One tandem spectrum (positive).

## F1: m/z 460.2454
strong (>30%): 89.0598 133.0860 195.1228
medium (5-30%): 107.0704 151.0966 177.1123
Ion formula probably C24H39KNO5+. This ion alone may not settle the call. Confidence 0.63. It comes off at 647 s.
Fragment ions: 107.0704 C4H11O3+; 151.0966 C6H15O4+; 195.1228 C8H19O5+

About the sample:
Source given for the study: environmental samples
Acquired on: Q Exactive
Study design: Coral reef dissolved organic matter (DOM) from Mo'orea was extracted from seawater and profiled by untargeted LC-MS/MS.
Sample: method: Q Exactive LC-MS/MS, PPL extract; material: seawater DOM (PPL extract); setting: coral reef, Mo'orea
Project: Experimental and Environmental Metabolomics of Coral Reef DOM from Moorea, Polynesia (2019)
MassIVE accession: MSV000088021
